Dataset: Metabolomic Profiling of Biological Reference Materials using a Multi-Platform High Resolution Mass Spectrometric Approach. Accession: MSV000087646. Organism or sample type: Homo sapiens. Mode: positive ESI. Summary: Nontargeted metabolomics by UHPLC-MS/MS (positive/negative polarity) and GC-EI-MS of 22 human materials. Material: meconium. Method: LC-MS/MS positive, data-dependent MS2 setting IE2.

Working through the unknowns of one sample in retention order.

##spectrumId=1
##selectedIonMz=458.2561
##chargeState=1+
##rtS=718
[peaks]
71.0493 : 228 "C4H7O+";
81.0699 : 309 "C6H9+";
93.0697 : 266 "C7H9+";
95.0853 : 327 "C7H11+";
105.0697 : 184 "C8H9+";
107.0856 : 220 "C8H11+";
109.1011 : 390 "C8H13+";
119.0854 : 194 "C9H11+";
121.1011 : 238 "C9H13+";
122.0267 : 203 "C3H8NO2S+";
123.1165 : 190 "C9H15+";
126.0216 : 223 "C2H8NO3S+";
127.1118 : 749 "C8H15O+";
130.0496 : 188 "C5H8NO3+";
133.1011 : 525 "C10H13+";
135.1166 : 191 "C10H15+";
147.1168 : 279 "C11H15+";
155.1064 : 791 "C9H15O2+";
157.1010 : 162 "C12H13+";
159.1162 : 211 "C12H15+";
165.0905 : 239 "C10H13O2+";
175.1479 : 260 "C13H19+";
199.1475 : 213 "C15H19+";
209.1528 : 229 "C13H21O2+";
227.1638 : 187 "C13H23O3+";
285.2198 : 200 "C20H29O+";
301.2162 : 456 "C20H29O2+";
303.2318 : 454 "C20H31O2+";
315.2105 : 320;
319.2274 : 249 "C20H31O3+";
333.2216 : 589;
335.2026 : 191 "C20H31O2S+";
360.2880 : 177 "C23H38NO2+ (H2O4S lost)";
394.2420 : 191 "C22H36NO3S+ (CH2O2 + H2O lost)";
422.2355 : 295 "C23H36NO4S+ (2 H2O lost)";
440.2458 : 1000 "C23H38NO5S+ (H2O lost)"
Annotation: Best ion formula, uncertain: C23H40NO6S+. Estimated probability 0.59.
Possible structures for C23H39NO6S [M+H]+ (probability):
- Clathrimide B, C=C1CCC2C(C)(C=CC(O)C(C)(C)O)CCCC2(C)C1CC(=O)NCCS(=O)(=O)O 31%
- other 69%

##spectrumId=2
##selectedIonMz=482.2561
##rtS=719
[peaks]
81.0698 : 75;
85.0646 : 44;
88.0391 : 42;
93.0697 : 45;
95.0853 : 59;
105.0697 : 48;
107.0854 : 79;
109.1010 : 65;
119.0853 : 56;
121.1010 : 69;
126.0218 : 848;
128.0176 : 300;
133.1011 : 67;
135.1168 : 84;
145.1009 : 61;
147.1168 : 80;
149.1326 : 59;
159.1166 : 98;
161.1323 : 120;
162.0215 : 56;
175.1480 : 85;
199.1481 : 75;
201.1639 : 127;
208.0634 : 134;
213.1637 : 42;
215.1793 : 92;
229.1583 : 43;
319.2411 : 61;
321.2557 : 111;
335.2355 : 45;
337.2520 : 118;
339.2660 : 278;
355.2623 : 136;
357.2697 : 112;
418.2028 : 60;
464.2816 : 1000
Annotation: Low-mass fragments fit 161.1323 C12H17+, 159.1166 C12H15+, 149.1326 C11H17+, 147.1168 C11H15+, 145.1009 C11H13+, 135.1168 C10H15+, 133.1011 C10H13+, 121.1010 C9H13+, 119.0853 C9H11+, 109.1010 C8H13+, 107.0854 C8H11+, 95.0853 C7H11+, 81.0698 C6H9+.

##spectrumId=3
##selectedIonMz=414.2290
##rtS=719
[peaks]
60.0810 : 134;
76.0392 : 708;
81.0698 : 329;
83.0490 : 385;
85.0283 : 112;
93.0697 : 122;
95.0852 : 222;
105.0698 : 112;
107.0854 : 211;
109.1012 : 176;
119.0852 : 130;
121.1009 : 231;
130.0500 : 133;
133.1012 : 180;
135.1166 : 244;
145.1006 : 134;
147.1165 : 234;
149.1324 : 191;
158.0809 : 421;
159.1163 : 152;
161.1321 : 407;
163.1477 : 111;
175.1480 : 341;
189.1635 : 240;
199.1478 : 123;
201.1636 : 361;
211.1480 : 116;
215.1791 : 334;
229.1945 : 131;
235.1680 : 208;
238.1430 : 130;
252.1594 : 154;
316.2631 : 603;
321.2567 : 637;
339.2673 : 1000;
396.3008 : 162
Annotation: Low-mass fragments fit 163.1477 C12H19+, 161.1321 C12H17+, 159.1163 C12H15+, 158.0809 C7H12NO3+, 149.1324 C11H17+, 147.1165 C11H15+, 145.1006 C11H13+, 135.1166 C10H15+, 133.1012 C10H13+, 130.0500 C5H8NO3+, 121.1009 C9H13+, 119.0852 C9H11+, 109.1012 C8H13+, 107.0854 C8H11+, 105.0698 C8H9+, 95.0852 C7H11+, 93.0697 C7H9+, 85.0283 C4H5O2+, 83.0490 C5H7O+, 81.0698 C6H9+, 76.0392 C2H6NO2+, 60.0810 C3H10N+.

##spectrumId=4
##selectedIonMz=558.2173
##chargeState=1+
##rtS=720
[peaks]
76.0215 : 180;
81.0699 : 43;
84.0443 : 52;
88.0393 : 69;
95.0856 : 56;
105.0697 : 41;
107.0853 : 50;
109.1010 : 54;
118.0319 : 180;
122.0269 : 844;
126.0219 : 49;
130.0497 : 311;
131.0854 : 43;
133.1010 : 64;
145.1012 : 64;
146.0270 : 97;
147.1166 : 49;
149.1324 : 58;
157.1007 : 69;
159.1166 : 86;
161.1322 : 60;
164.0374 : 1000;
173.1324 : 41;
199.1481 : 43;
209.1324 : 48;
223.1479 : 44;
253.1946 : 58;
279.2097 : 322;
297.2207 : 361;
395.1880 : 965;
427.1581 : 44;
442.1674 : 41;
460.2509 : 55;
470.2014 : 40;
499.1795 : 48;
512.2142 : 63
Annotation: Ranked ion formulas (unconfirmed): C26H40NO8S2+ (100% of fragment height). Low-mass fragments fit 161.1322 C12H17+, 159.1166 C12H15+, 157.1007 C12H13+, 149.1324 C11H17+, 145.1012 C11H13+, 133.1010 C10H13+, 130.0497 C5H8NO3+, 109.1010 C8H13+, 95.0856 C7H11+, 88.0393 C3H6NO2+, 84.0443 C4H6NO+.

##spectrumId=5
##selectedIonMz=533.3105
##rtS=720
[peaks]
81.0698 : 266 "C6H9+";
83.0490 : 233 "C5H7O+";
93.0698 : 213 "C7H9+";
95.0490 : 188 "C6H7O+";
95.0854 : 319 "C7H11+";
107.0853 : 273 "C8H11+";
109.1009 : 293 "C8H13+";
119.0855 : 274 "C9H11+";
121.1008 : 331 "C9H13+";
123.0803 : 431 "C8H11O+";
125.0960 : 234 "C8H13O+";
126.0216 : 245;
133.1013 : 247 "C10H13+";
135.0805 : 250 "C9H11O+";
135.1166 : 193 "C10H15+";
137.0963 : 378 "C9H13O+";
145.1008 : 178 "C11H13+";
147.1168 : 203 "C11H15+";
149.0964 : 320 "C10H13O+";
153.0906 : 218 "C9H13O2+";
159.1166 : 217 "C12H15+";
163.1115 : 203 "C11H15O+";
165.0903 : 274 "C10H13O2+";
173.1324 : 200 "C13H17+";
179.1061 : 179 "C11H15O2+";
199.0210 : 392;
201.1635 : 179 "C15H21+";
233.1532 : 181 "C15H21O2+";
357.2404 : 391;
453.3329 : 223;
462.2657 : 301;
469.2932 : 217 "C29H41O5+ (CH2O2 + H2O lost)";
479.2800 : 342 "C30H39O5+ (3 H2O lost)";
480.2808 : 408;
497.2914 : 1000;
515.3023 : 606
Annotation: Best ion formula, uncertain: C30H45O8+. Estimated probability 0.87.

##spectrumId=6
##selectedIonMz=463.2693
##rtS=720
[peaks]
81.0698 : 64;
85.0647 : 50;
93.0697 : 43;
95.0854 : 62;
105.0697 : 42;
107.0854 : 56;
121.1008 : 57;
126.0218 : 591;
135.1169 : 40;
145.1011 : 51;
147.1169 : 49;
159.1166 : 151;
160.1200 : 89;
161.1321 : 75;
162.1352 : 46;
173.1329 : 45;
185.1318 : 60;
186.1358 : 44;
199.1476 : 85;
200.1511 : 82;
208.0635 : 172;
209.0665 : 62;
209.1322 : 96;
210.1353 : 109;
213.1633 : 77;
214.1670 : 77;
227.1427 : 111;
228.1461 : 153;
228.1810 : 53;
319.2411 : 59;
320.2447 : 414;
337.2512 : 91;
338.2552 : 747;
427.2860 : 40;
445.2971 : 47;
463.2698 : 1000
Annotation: Best ion formula, uncertain: C26H39O7+. This scan alone may not settle the call. Much of the strong signal is not assigned to this ion.

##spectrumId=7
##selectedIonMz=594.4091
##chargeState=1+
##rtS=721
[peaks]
60.0417 : 12;
62.0432 : 17;
64.0440 : 11;
66.0365 : 8;
66.0415 : 15;
66.0454 : 55;
84.0806 : 129 "C5H10N+";
95.0855 : 9;
114.0549 : 12;
126.0218 : 23;
126.0548 : 17 "C6H8NO2+";
130.0501 : 8;
130.0861 : 44 "C6H12NO2+";
141.1019 : 63 "C7H13N2O+";
145.1022 : 10;
147.1126 : 215 "C6H15N2O2+";
151.1124 : 8;
184.0733 : 17;
186.0758 : 9;
204.0870 : 34 "C8H14NO5+";
204.1341 : 187 "C8H18N3O3+";
319.2420 : 23 "C24H31+";
337.2516 : 112;
353.2458 : 8;
355.2642 : 16;
394.2723 : 74 "C23H38O5+•";
412.2840 : 42;
455.3094 : 8;
460.2490 : 10;
522.3690 : 14 "C32H48N3O3+ (H8O4 lost)";
540.3793 : 227 "C32H50N3O4+ (3 H2O lost)";
558.3141 : 9;
558.3895 : 332 "C32H52N3O5+ (2 H2O lost)";
576.3170 : 20;
576.4005 : 202 "C32H54N3O6+ (H2O lost)";
594.4124 : 1000 "C32H56N3O7+ (precursor)"
Annotation: [M+H]+ of C32H55N3O7; a weak lead is CC(CCC(=O)NCC(=O)NC(CCCCN)C(=O)O)C1CCC2C3C(O)CC4CC(O)CCC4(C)C3CC(O)C12C or something close to it. Class: Steroids and steroid derivatives. Estimated probability 0.51.
Possible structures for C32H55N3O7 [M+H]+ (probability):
- CC(CCC(=O)NCC(=O)NC(CCCCN)C(=O)O)C1CCC2C3C(O)CC4CC(O)CCC4(C)C3CC(O)C12C 51%
- CC(CCC(=O)NCC(=O)NCCCCC(N)C(=O)O)C1CCC2C3C(O)CC4CC(O)CCC4(C)C3CC(O)C12C 15%
- other 34%

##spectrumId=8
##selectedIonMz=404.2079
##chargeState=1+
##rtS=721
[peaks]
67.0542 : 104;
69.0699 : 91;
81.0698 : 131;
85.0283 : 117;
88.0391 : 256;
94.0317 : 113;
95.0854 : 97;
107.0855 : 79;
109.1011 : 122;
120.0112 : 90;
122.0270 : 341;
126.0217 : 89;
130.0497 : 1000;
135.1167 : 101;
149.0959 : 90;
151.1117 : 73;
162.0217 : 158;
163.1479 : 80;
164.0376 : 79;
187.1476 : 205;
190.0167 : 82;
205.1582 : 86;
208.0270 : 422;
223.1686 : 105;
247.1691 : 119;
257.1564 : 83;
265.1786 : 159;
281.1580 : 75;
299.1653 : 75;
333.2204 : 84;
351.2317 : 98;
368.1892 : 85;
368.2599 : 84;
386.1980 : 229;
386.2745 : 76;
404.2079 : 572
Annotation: Ranked ion formulas (unconfirmed): C19H34NO6S+ (96% of fragment height). Mass differences fit H2O to 386.1980. Low-mass fragments fit 163.1479 C12H19+, 151.1117 C10H15O+, 149.0959 C10H13O+, 135.1167 C10H15+, 130.0497 C5H8NO3+, 109.1011 C8H13+, 107.0855 C8H11+, 95.0854 C7H11+, 88.0391 C3H6NO2+, 85.0283 C4H5O2+, 81.0698 C6H9+, 69.0699 C5H9+, 67.0542 C5H7+.

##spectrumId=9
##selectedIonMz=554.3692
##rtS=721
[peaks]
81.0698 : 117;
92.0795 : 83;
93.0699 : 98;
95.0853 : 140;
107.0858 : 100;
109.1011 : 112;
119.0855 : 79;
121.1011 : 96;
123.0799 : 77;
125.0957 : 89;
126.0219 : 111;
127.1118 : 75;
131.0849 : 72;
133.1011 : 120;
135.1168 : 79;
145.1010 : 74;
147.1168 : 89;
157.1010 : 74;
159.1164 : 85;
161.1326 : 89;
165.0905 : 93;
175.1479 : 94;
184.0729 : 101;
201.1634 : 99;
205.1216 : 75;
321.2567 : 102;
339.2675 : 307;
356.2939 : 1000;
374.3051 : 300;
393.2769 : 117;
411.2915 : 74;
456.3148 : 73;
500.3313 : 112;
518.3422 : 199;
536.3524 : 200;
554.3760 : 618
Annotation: Mass differences fit C6H12O6 to 374.3051. Low-mass fragments fit 161.1326 C12H17+, 159.1164 C12H15+, 157.1010 C12H13+, 147.1168 C11H15+, 145.1010 C11H13+, 135.1168 C10H15+, 133.1011 C10H13+, 131.0849 C10H11+, 127.1118 C8H15O+, 125.0957 C8H13O+, 121.1011 C9H13+, 119.0855 C9H11+, 109.1011 C8H13+, 107.0858 C8H11+, 95.0853 C7H11+, 93.0699 C7H9+, 81.0698 C6H9+.

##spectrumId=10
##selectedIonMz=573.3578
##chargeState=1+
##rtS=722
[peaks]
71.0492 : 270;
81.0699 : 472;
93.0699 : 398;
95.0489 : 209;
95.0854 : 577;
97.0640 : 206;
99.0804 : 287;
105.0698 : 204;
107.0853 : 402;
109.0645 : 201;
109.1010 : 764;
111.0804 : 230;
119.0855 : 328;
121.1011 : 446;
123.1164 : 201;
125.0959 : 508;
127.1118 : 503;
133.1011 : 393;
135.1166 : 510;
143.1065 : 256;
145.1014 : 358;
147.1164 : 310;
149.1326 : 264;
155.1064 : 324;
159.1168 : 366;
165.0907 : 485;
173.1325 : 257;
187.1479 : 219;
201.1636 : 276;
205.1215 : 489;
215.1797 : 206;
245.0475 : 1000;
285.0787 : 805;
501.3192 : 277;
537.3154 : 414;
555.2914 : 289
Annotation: Low-mass fragments fit 173.1325 C13H17+, 159.1168 C12H15+, 155.1064 C9H15O2+, 149.1326 C11H17+, 147.1164 C11H15+, 145.1014 C11H13+, 143.1065 C8H15O2+, 135.1166 C10H15+, 133.1011 C10H13+, 127.1118 C8H15O+, 125.0959 C8H13O+, 123.1164 C9H15+, 121.1011 C9H13+, 119.0855 C9H11+, 111.0804 C7H11O+, 109.1010 C8H13+, 109.0645 C7H9O+, 107.0853 C8H11+, 105.0698 C8H9+, 99.0804 C6H11O+, 95.0854 C7H11+, 95.0489 C6H7O+, 93.0699 C7H9+, 81.0699 C6H9+, 71.0492 C4H7O+.

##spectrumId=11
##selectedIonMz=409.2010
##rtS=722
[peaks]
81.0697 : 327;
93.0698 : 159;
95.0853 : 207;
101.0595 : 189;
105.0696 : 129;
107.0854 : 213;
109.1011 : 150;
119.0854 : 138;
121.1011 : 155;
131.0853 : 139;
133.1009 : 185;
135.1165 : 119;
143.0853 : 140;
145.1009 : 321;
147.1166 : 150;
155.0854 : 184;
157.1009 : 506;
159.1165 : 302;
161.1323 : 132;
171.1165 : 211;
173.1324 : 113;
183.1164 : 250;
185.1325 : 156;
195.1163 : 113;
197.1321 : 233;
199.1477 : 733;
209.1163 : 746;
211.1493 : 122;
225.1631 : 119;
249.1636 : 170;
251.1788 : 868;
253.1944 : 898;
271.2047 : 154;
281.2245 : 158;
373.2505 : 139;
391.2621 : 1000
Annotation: Low-mass fragments fit 173.1324 C13H17+, 171.1165 C13H15+, 161.1323 C12H17+, 159.1165 C12H15+, 157.1009 C12H13+, 155.0854 C12H11+, 147.1166 C11H15+, 145.1009 C11H13+, 143.0853 C11H11+, 135.1165 C10H15+, 133.1009 C10H13+, 131.0853 C10H11+, 121.1011 C9H13+, 119.0854 C9H11+, 109.1011 C8H13+, 107.0854 C8H11+, 105.0696 C8H9+, 101.0595 C5H9O2+, 95.0853 C7H11+, 93.0698 C7H9+, 81.0697 C6H9+.

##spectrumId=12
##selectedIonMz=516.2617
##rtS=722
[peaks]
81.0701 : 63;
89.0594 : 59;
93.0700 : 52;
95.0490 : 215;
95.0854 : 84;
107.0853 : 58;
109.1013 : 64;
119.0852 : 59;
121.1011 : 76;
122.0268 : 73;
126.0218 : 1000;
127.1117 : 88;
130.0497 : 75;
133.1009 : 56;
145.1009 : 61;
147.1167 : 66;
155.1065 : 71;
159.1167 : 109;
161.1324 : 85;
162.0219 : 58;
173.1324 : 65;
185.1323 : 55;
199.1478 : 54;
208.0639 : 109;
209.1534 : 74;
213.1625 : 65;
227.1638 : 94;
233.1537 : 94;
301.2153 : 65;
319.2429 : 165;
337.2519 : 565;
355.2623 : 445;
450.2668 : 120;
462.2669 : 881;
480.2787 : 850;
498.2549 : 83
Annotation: Low-mass fragments fit 173.1324 C13H17+, 161.1324 C12H17+, 159.1167 C12H15+, 155.1065 C9H15O2+, 147.1167 C11H15+, 145.1009 C11H13+, 133.1009 C10H13+, 130.0497 C5H8NO3+, 127.1117 C8H15O+, 121.1011 C9H13+, 119.0852 C9H11+, 109.1013 C8H13+, 107.0853 C8H11+, 95.0854 C7H11+, 95.0490 C6H7O+, 93.0700 C7H9+, 89.0594 C4H9O2+, 81.0701 C6H9+.

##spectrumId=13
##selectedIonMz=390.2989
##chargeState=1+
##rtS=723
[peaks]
81.0698 : 115 "C6H9+";
88.0393 : 391 "C3H6NO2+";
95.0854 : 149 "C7H11+";
100.0757 : 100 "C5H10NO+";
105.0697 : 100 "C8H9+";
107.0854 : 83 "C8H11+";
109.1010 : 104 "C8H13+";
133.1009 : 163 "C10H13+";
135.1171 : 96 "C10H15+";
145.1007 : 81 "C11H13+";
147.1166 : 137 "C11H15+";
151.1119 : 78 "C10H15O+";
159.1165 : 155 "C12H15+";
161.1323 : 120 "C12H17+";
187.1482 : 106 "C14H19+";
201.1634 : 95 "C15H21+";
213.1637 : 121 "C16H21+";
215.1787 : 109 "C16H23+";
219.1740 : 152 "C15H23O+";
227.1428 : 106;
251.2004 : 119 "C16H27O2+";
255.2101 : 1000 "C19H27+";
257.2260 : 450 "C19H29+";
285.2574 : 96 "C21H33+";
295.2406 : 157 "C22H31+ (C2H9NO3 lost)";
313.2192 : 83;
313.2517 : 206 "C22H33O+ (C2H7NO2 lost)";
319.2412 : 263 "C24H31+ (H9NO3 lost)";
336.2411 : 112;
337.2512 : 594 "C24H33O+ (2 H2O + NH3 lost)";
349.2375 : 109;
354.2821 : 982;
355.2631 : 154 "C24H35O2+ (H2O + NH3 lost)";
372.2541 : 150;
372.2972 : 430;
373.2171 : 142
Annotation: Best ion formula, uncertain: C24H40NO3+. Estimated probability 0.70.
Possible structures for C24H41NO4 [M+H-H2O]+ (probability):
- CC(CCC(N)=O)C1CCC2C3C(O)CC4CC(O)CCC4(C)C3CC(O)C12C 10%
- other 90%

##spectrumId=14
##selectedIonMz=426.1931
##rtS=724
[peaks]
60.0809 : 25;
81.0698 : 27;
85.0282 : 73 "C4H5O2+";
85.0646 : 36;
93.0697 : 26;
97.1011 : 47 "C7H13+";
109.1010 : 40;
121.1010 : 43 "C9H13+";
125.0959 : 47 "C8H13O+";
126.0217 : 117 "C2H8NO3S+";
133.1009 : 45 "C10H13+";
149.0959 : 82 "C10H13O+";
165.0907 : 1000 "C10H13O2+";
177.0906 : 88 "C11H13O2+";
189.0903 : 44 "C12H13O2+";
191.1061 : 44 "C12H15O2+";
203.1063 : 170 "C13H15O2+";
205.1218 : 76 "C13H17O2+";
208.0634 : 91 "C7H14NO4S+";
227.1425 : 30;
241.1950 : 28;
245.1527 : 25;
250.1105 : 26;
253.1063 : 32;
255.1737 : 50 "C18H23O+";
262.1100 : 45 "C11H20NO4S+";
273.1481 : 78 "C17H21O3+";
273.1842 : 109 "C18H25O2+";
283.1685 : 233 "C19H23O2+";
287.1997 : 28;
301.1791 : 545 "C19H25O3+";
346.2086 : 161;
385.1668 : 155 "C19H29O6S+ (C2H3N lost)";
408.1826 : 33;
408.2601 : 25;
426.1927 : 281 "C21H32NO6S+ (precursor)"
Annotation: C21H32NO6S+; most likely C21H31NO6S as [M+H]+. No structure assigned. Estimated probability 0.80.

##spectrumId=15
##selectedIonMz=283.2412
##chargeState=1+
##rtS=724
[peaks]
79.0542 : 10 "C6H7+";
81.0697 : 46 "C6H9+";
83.0855 : 10 "C6H11+";
91.0539 : 10 "C7H7+";
93.0698 : 23 "C7H9+";
95.0854 : 44 "C7H11+";
105.0699 : 24 "C8H9+";
107.0853 : 27 "C8H11+";
109.1009 : 28 "C8H13+";
119.0854 : 20 "C9H11+";
121.1010 : 38 "C9H13+";
123.1165 : 16 "C9H15+";
131.0852 : 17 "C10H11+";
133.1009 : 43 "C10H13+";
135.1167 : 57 "C10H15+";
145.1010 : 45 "C11H13+";
147.1167 : 50 "C11H15+";
149.1323 : 44 "C11H17+";
159.1165 : 35 "C12H15+";
161.1325 : 33 "C12H17+";
173.1323 : 61 "C13H17+";
175.1477 : 30 "C13H19+";
185.1323 : 11 "C14H17+ (C7H14 lost)";
187.1478 : 64 "C14H19+ (C7H12 lost)";
189.1637 : 22 "C14H21+ (C7H10 lost)";
199.1476 : 11 "C15H19+ (C6H12 lost)";
201.1637 : 77 "C15H21+ (C6H10 lost)";
203.1064 : 100;
213.1634 : 18 "C16H21+ (C5H10 lost)";
227.1794 : 29 "C17H23+ (C4H8 lost)";
241.1942 : 12 "C18H25+ (C3H6 lost)";
247.0950 : 10;
255.2115 : 16;
265.1572 : 11;
265.1942 : 15;
283.2411 : 1000 "C21H31+ (precursor)"
Annotation: Ion formula C21H31+; adduct and structure open. Estimated probability 1.00.

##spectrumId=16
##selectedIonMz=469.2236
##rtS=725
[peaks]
81.0697 : 116 "C6H9+";
93.0697 : 96 "C7H9+";
95.0854 : 151 "C7H11+";
107.0853 : 151 "C8H11+";
109.1010 : 175 "C8H13+";
119.0854 : 120 "C9H11+";
121.1010 : 213 "C9H13+";
123.0801 : 112 "C8H11O+";
123.1166 : 134 "C9H15+";
125.0958 : 115 "C8H13O+";
127.1116 : 128 "C8H15O+";
133.1009 : 152 "C10H13+";
135.1166 : 112 "C10H15+";
137.0961 : 123 "C9H13O+";
145.1010 : 153 "C11H13+";
147.1167 : 132 "C11H15+";
149.0959 : 114 "C10H13O+";
157.1010 : 125 "C12H13+";
159.1165 : 151 "C12H15+";
171.1169 : 99 "C13H15+";
173.1322 : 125 "C13H17+";
175.1116 : 142 "C12H15O+";
179.1063 : 104 "C11H15O2+";
197.1323 : 105 "C15H17+";
199.1480 : 99 "C15H19+";
211.1478 : 134 "C16H19+";
225.1636 : 95 "C17H21+";
229.1581 : 105 "C16H21O+";
317.2256 : 170;
335.2360 : 547;
353.2466 : 1000;
371.2567 : 522 "C24H35O3+ (H2O4S lost)";
433.2042 : 121 "C24H33O5S+ (2 H2O lost)";
451.2158 : 179 "C24H35O6S+ (H2O lost)";
451.3221 : 180;
469.2276 : 372 "C24H37O7S+ (precursor)"
Annotation: Best ion formula, uncertain: C24H37O7S+. Estimated probability 0.61.
